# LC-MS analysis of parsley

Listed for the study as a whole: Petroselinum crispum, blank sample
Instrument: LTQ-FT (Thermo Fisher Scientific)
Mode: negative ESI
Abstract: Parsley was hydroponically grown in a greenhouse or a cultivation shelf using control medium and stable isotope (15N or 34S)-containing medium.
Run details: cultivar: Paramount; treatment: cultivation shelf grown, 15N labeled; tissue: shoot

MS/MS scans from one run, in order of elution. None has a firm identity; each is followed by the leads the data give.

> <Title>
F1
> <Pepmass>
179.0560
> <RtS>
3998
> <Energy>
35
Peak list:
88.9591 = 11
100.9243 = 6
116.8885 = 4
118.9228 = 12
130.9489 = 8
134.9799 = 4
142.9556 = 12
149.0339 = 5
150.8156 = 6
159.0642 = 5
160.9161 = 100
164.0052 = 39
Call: Ion formula probably C6H11O6-. Much of the strong signal is not assigned to this ion.

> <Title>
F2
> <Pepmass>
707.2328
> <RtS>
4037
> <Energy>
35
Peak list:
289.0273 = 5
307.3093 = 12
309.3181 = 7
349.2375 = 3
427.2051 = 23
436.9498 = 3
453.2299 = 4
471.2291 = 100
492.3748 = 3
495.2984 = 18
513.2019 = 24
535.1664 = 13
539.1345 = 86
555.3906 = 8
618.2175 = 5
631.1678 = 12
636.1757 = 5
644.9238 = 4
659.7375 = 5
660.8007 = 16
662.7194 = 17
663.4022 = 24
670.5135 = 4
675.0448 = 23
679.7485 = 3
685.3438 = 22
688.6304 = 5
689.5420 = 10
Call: Formula candidates: C29H43N2O16S- 0.22. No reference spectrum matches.

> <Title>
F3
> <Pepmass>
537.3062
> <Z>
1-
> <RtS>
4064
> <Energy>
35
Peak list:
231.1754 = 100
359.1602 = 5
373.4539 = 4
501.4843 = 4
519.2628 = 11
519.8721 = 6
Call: Formula candidates: C29H45O9- 0.53. The first would be C29H46O9 as [M-H]-. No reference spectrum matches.

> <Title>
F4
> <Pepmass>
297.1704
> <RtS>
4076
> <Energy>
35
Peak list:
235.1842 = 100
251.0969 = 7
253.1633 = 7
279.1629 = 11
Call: Ion formula probably C16H25O5-. Much of the strong signal is not assigned to this ion.

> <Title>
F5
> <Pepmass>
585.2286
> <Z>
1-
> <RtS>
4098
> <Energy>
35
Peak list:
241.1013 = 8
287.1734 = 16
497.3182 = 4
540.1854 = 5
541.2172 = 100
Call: Formula candidates: C26H37N2O13- 0.17. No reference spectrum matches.

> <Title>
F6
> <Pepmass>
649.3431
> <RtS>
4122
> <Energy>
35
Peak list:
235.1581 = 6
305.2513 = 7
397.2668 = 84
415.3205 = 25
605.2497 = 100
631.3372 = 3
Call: Ion formula probably C31H53O14-. This ion alone may not settle the call. The spectrum may be mixed.

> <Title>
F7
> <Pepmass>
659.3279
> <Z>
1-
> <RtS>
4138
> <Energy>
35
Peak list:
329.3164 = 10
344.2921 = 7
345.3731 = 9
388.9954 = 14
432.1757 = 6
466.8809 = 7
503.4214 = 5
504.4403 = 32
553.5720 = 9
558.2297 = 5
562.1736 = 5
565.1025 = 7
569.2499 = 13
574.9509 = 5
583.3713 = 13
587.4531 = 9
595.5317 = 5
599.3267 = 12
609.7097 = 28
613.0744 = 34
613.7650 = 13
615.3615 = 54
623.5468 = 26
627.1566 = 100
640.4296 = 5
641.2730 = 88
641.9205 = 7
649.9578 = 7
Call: Ion formula probably C32H51O14-. Much of the strong signal is not assigned to this ion.

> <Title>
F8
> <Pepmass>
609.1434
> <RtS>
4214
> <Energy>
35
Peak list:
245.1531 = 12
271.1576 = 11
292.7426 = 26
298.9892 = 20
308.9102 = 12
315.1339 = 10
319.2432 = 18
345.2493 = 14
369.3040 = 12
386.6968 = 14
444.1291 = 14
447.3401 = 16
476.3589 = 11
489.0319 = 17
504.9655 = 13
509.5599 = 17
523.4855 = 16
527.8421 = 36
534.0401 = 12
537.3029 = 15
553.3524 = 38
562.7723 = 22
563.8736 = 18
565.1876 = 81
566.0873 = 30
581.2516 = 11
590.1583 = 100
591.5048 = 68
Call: The ion is C27H29O16-. A better scan would help confirm this. Much of the strong signal is not assigned to this ion.

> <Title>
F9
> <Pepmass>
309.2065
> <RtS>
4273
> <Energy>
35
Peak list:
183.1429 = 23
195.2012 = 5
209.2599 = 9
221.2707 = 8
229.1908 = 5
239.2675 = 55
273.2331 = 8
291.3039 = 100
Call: The ion is C18H29O4-. A better scan would help confirm this. Much of the strong signal is not assigned to this ion.

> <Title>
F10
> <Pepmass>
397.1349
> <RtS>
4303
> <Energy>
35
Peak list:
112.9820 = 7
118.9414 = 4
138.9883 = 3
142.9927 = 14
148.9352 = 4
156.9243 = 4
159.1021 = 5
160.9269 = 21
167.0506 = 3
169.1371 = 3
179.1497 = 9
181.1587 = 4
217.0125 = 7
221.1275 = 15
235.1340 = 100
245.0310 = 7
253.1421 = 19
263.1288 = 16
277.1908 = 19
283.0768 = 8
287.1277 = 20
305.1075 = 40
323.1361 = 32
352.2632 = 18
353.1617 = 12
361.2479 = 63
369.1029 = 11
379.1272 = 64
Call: Ion formula probably C15H25O12-.

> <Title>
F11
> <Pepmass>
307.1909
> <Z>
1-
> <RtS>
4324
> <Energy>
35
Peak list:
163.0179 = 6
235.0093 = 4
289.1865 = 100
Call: Ion formula probably C18H27O4-. Much of the strong signal is not assigned to this ion.

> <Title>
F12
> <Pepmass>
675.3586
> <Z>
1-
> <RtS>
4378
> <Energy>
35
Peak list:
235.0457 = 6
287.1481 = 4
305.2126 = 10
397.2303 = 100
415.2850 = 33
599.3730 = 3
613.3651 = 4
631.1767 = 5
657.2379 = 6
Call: Ion formula probably C33H55O14-. This ion alone may not settle the call.

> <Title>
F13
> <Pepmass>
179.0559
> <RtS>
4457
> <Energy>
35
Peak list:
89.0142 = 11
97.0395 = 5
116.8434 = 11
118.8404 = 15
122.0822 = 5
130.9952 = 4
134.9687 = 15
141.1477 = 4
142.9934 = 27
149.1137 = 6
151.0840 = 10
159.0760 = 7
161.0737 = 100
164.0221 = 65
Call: Ion formula probably C6H11O6-. Much of the strong signal is not assigned to this ion.

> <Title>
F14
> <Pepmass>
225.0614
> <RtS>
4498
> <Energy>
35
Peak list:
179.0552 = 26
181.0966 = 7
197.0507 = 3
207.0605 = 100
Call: The ion is C7H13O8-. Much of the strong signal is not assigned to this ion.

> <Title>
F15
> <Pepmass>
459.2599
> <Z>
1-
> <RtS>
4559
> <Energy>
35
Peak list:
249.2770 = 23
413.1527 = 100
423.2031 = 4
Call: Ion formula probably C23H39O9-. Much of the strong signal is not assigned to this ion.

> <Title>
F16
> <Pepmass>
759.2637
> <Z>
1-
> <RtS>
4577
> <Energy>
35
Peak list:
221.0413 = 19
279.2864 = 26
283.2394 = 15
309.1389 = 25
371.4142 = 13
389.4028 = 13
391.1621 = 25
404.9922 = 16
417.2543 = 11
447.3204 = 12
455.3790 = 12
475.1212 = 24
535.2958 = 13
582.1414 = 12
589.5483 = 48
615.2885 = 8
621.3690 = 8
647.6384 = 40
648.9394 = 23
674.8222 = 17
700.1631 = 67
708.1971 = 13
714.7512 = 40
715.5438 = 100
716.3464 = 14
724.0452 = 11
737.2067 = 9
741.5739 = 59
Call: Ion formula probably C41H43O14-. This ion alone may not settle the call. Much of the strong signal is not assigned to this ion.

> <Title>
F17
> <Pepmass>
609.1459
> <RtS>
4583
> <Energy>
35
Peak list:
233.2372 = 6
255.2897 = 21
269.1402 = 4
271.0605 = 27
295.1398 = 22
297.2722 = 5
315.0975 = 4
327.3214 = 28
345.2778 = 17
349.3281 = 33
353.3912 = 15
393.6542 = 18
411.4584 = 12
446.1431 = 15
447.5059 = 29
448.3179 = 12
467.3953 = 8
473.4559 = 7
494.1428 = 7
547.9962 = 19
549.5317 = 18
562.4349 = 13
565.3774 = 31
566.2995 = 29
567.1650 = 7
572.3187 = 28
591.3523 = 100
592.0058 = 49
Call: Ion formula probably C27H29O16-. Much of the strong signal is not assigned to this ion.

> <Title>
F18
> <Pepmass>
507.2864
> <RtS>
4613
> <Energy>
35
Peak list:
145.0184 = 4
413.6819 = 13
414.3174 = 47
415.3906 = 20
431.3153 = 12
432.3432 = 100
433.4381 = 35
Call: Ion formula probably C28H41O8-. What was isolated is the M+2 isotope of that ion.

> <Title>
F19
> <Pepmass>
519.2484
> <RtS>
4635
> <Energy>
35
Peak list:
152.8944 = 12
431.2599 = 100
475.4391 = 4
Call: Formula candidates: C22H39N4O8S- 0.24. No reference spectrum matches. The spectrum may be mixed.
